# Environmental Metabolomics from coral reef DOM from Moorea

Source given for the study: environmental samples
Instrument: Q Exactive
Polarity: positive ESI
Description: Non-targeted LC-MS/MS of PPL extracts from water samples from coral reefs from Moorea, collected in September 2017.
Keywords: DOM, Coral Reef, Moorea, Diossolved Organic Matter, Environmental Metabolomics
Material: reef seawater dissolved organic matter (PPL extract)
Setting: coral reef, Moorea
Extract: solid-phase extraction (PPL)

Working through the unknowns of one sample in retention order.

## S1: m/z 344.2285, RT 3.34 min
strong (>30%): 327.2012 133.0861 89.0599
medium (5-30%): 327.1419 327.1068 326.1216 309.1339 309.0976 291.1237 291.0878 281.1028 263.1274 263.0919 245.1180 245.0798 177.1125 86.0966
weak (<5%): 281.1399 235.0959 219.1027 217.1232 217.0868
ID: Likely heptaethylene glycol, OCCOCCOCCOCCOCCOCCOCCO or a close isomer (C14H30O8, [M+NH4]+).
Chance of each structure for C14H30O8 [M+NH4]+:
  0.14 heptaethylene glycol, OCCOCCOCCOCCOCCOCCOCCO
  0.86 none of these
Assigned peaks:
  89.0599 C4H9O2+
  133.0861 C6H13O3+
  177.1125 C8H17O4+
  327.2012 C14H31O8+ loss of NH3

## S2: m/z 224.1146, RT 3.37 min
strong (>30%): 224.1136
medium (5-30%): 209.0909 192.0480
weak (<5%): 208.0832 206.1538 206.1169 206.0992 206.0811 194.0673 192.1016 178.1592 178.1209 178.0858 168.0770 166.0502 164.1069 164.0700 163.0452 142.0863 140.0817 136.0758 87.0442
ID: Likely formula C9H13N5O2 ([M+H]+, ion C9H14N5O2+).
Assigned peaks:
  87.0442 C4H7O2+
  140.0817 C6H10N3O+ loss of C3H4N2O
  142.0863 C7H12NO2+ loss of C2H2N4
  168.0770 C7H10N3O2+ loss of C2H4N2
  194.0673 C7H8N5O2+ loss of C2H6
  208.0832 C8H10N5O2+ loss of CH4
  209.0909 C8H11N5O2+•
  224.1136 C9H14N5O2+ (precursor)

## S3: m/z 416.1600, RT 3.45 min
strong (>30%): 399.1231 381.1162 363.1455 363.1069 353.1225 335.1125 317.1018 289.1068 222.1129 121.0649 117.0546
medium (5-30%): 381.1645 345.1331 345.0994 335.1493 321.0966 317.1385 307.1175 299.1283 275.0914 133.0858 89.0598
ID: Likely metal adduct ion.

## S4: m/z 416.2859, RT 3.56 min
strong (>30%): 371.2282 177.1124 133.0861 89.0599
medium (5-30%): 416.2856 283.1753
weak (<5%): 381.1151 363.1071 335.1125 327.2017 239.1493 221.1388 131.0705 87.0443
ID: Likely formula C18H38O9 ([M+NH4]+, ion C18H42NO9+). Class: Organooxygen compounds.
Chance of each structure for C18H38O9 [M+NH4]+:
  0.41 3,6,9,12,15,18,21,24-octaoxahexacosan-1-ol, CCOCCOCCOCCOCCOCCOCCOCCOCCO
  0.59 none of these
Assigned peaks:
  87.0443 C4H7O2+
  89.0599 C4H9O2+
  133.0861 C6H13O3+
  177.1124 C8H17O4+
  221.1388 C10H21O5+
  283.1753 C12H27O7+
  371.2282 C16H35O9+ loss of C2H7N
  416.2856 C18H42NO9+ (precursor)

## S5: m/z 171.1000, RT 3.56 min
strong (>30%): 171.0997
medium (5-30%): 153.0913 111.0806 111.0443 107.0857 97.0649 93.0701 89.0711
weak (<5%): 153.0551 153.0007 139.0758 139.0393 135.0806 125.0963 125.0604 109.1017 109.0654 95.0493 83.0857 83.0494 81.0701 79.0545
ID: Tentative composition C7H16NaO3+. Another ion of the same compound would help confirm this.

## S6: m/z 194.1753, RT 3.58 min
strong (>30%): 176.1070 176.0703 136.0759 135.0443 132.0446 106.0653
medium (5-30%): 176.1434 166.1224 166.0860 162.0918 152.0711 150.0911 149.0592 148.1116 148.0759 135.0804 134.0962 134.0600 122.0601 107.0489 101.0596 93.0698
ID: Unassigned.

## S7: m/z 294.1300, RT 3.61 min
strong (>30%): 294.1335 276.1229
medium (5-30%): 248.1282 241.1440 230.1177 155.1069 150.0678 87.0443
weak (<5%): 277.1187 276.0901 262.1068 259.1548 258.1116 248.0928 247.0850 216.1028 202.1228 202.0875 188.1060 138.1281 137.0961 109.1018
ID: Fragments with one fitting formula: 155.1069 C9H15O2+, 87.0443 C4H7O2+.

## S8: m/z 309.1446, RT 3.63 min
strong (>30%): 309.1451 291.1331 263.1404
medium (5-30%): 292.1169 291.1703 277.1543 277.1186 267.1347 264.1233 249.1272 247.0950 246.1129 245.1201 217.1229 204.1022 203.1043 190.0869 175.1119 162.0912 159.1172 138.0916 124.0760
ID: Ion formula C15H21N2O5+; adduct and structure open.
Assigned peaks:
  124.0760 C7H10NO+
  138.0916 C8H12NO+
  159.1172 C12H15+
  162.0912 C10H12NO+
  175.1119 C12H15O+
  190.0869 C11H12NO2+
  204.1022 C12H14NO2+
  217.1229 C14H17O2+ loss of CH4N2O3
  246.1129 C14H16NO3+ loss of CH5NO2
  264.1233 C14H18NO4+ loss of CH3NO
  267.1347 C13H19N2O4+ loss of C2H2O
  277.1186 C14H17N2O4+ loss of CH4O
  309.1451 C15H21N2O5+ (precursor)

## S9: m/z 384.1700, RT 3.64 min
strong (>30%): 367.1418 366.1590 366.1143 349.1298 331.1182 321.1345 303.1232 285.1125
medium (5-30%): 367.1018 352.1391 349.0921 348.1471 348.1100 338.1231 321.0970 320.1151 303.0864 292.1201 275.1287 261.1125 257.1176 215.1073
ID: Mass differences fit H2O to 366.1590.

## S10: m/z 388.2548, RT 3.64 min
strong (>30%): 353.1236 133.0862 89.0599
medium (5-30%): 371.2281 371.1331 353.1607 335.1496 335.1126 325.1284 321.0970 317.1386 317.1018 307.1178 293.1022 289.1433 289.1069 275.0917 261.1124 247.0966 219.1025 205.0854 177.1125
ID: [M+NH4]+ of C16H34O9; best candidate, uncertain: Octaethylene glycol, OCCOCCOCCOCCOCCOCCOCCOCCO. Class: Organooxygen compounds.
Chance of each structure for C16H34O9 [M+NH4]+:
  0.60 Octaethylene glycol, OCCOCCOCCOCCOCCOCCOCCOCCO
  0.40 none of these
Assigned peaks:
  89.0599 C4H9O2+
  133.0862 C6H13O3+
  177.1125 C8H17O4+
  205.0854 C12H13O3+
  371.2281 C16H35O9+ loss of NH3

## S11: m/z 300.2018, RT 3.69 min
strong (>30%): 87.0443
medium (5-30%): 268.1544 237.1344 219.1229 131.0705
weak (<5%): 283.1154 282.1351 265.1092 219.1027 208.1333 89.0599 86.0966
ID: [M+NH4]+ of C12H26O7; best candidate, uncertain: Hexaethylene glycol, OCCOCCOCCOCCOCCOCCO.
Chance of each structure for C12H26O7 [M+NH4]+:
  0.58 Hexaethylene glycol, OCCOCCOCCOCCOCCOCCO
  0.42 none of these
Assigned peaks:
  87.0443 C4H7O2+
  131.0705 C6H11O3+
  219.1229 C10H19O5+ loss of C2H11NO2
  237.1344 C10H21O6+ loss of C2H9NO

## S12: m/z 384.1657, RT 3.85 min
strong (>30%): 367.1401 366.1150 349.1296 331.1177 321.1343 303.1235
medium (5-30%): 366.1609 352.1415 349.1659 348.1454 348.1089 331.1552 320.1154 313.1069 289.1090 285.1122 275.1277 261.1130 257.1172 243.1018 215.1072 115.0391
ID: Likely formula C18H22O8 ([M+NH4]+, ion C18H26NO8+).
Assigned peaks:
  115.0391 C5H7O3+
  215.1072 C14H15O2+
  243.1018 C15H15O3+
  257.1172 C16H17O3+
  261.1130 C15H17O4+
  275.1277 C16H19O4+
  285.1122 C17H17O4+ loss of CH9NO4
  303.1235 C17H19O5+ loss of CH7NO3
  313.1069 C18H17O5+ loss of H9NO3
  321.1343 C17H21O6+ loss of CH5NO2
  331.1177 C18H19O6+ loss of 2 H2O + NH3
  348.1454 C18H22NO6+ loss of 2 H2O
  367.1401 C18H23O8+ loss of NH3

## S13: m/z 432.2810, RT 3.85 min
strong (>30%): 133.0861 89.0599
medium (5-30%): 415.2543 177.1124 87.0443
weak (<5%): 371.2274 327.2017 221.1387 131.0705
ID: Likely Nonaethylene glycol, OCCOCCOCCOCCOCCOCCOCCOCCOCCO (C18H38O10, [M+NH4]+). Class: Organooxygen compounds.
Chance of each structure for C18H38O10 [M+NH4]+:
  0.88 Nonaethylene glycol, OCCOCCOCCOCCOCCOCCOCCOCCOCCO
  0.12 none of these
Assigned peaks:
  87.0443 C4H7O2+
  89.0599 C4H9O2+ (piece *CCOCCO)
  133.0861 C6H13O3+ (piece *CCOCCOCCO)
  177.1124 C8H17O4+ (piece *CCOCCOCCOCCO)
  415.2543 C18H39O10+ loss of NH3

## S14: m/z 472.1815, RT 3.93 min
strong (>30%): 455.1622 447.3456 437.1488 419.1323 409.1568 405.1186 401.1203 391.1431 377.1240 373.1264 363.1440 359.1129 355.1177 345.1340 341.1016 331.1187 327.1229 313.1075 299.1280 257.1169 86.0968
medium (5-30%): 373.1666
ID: Ion formula C21H30NO11+; adduct and structure open.
Assigned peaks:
  257.1169 C16H17O3+
  299.1280 C18H19O4+
  313.1075 C18H17O5+
  327.1229 C19H19O5+
  331.1187 C18H19O6+
  341.1016 C19H17O6+
  345.1340 C19H21O6+
  355.1177 C20H19O6+
  359.1129 C19H19O7+
  363.1440 C19H23O7+
  377.1240 C19H21O8+ loss of C2H9NO3
  405.1186 C20H21O9+ loss of CH9NO2

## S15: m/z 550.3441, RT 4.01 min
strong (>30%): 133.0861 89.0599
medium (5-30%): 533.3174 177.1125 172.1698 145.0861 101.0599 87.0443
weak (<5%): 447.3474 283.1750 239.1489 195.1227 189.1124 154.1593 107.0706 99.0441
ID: [M+NH4]+ of C23H48O13; a weak lead is OCCOCCOCCOCC(COCCOCCO)(COCCOCCO)COCCOCCO or something close to it.
Assigned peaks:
  87.0443 C4H7O2+
  89.0599 C4H9O2+
  99.0441 C5H7O2+
  101.0599 C5H9O2+
  133.0861 C6H13O3+
  145.0861 C7H13O3+
  154.1593 C10H20N+
  172.1698 C10H22NO+
  177.1125 C8H17O4+
  189.1124 C9H17O4+
  195.1227 C8H19O5+
  239.1489 C10H23O6+
  533.3174 C23H49O13+ loss of NH3

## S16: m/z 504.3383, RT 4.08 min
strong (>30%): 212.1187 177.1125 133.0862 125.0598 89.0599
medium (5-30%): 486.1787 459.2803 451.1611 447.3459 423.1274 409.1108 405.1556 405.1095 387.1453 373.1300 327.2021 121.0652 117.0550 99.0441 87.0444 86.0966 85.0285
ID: Likely formula C22H46O11 ([M+NH4]+, ion C22H50NO11+).
Assigned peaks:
  85.0285 C4H5O2+
  87.0444 C4H7O2+
  89.0599 C4H9O2+
  99.0441 C5H7O2+
  117.0550 C5H9O3+
  121.0652 C8H9O+
  125.0598 C7H9O2+
  133.0862 C6H13O3+
  177.1125 C8H17O4+
  327.2021 C14H31O8+
  459.2803 C20H43O11+ loss of C2H7N

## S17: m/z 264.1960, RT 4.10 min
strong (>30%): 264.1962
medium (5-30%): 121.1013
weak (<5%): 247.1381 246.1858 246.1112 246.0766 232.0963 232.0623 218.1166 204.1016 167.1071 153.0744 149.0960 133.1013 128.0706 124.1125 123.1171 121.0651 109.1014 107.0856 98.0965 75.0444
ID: Likely formula C16H25NO2 ([M+H]+, ion C16H26NO2+).
Assigned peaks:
  75.0444 C3H7O2+
  98.0965 C6H12N+
  107.0856 C8H11+
  109.1014 C8H13+
  121.0651 C8H9O+
  121.1013 C9H13+
  123.1171 C9H15+
  124.1125 C8H14N+
  128.0706 C6H10NO2+
  133.1013 C10H13+
  149.0960 C10H13O+
  167.1071 C10H15O2+ loss of C6H11N
  246.1858 C16H24NO+ loss of H2O
  264.1962 C16H26NO2+ (precursor)

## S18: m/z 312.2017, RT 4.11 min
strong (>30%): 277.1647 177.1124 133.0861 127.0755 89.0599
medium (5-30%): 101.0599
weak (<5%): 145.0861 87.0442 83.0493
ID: Likely formula C13H26O7 ([M+NH4]+, ion C13H30NO7+).
Assigned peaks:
  89.0599 C4H9O2+
  101.0599 C5H9O2+
  127.0755 C7H11O2+
  133.0861 C6H13O3+
  177.1124 C8H17O4+
  277.1647 C13H25O6+ loss of H2O + NH3

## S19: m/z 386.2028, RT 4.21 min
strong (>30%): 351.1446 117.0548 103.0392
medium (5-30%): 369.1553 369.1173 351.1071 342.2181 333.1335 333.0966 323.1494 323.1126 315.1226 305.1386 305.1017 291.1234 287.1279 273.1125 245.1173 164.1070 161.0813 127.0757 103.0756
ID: [M+NH4]+ of C15H28O10; a weak lead is COC(=O)COCCOCCOCCOCCOCCOCC(=O)O or something close to it. Much of the strong signal is not assigned to this ion.

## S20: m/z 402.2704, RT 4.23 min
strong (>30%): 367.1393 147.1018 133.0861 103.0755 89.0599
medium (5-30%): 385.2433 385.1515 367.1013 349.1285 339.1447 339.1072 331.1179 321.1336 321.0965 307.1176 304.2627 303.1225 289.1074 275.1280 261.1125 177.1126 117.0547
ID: [M+NH4]+ of C17H36O9; a weak lead is COCCOCCOCCOCCOCCOCCOCCOCCO or something close to it.
Chance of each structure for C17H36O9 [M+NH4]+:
  0.35 COCCOCCOCCOCCOCCOCCOCCOCCO
  0.65 none of these
Assigned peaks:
  89.0599 C4H9O2+
  103.0755 C5H11O2+
  117.0547 C5H9O3+
  133.0861 C6H13O3+
  147.1018 C7H15O3+
  177.1126 C8H17O4+
  385.2433 C17H37O9+ loss of NH3

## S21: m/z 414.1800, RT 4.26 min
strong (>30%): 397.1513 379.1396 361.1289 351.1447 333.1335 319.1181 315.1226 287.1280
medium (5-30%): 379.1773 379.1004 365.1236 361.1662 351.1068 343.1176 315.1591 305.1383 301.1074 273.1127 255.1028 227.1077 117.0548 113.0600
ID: Likely metal adduct ion.

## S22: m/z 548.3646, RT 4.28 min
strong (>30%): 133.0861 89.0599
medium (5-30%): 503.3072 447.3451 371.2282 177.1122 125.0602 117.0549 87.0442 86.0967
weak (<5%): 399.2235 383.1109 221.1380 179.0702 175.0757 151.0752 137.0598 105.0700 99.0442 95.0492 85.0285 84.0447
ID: Likely formula C24H50O12 ([M+NH4]+, ion C24H54NO12+). Class: Organooxygen compounds.
Assigned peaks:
  85.0285 C4H5O2+
  87.0442 C4H7O2+
  89.0599 C4H9O2+
  99.0442 C5H7O2+
  105.0700 C8H9+
  117.0549 C5H9O3+
  125.0602 C7H9O2+
  133.0861 C6H13O3+
  177.1122 C8H17O4+
  371.2282 C16H35O9+
  503.3072 C22H47O12+ loss of C2H7N
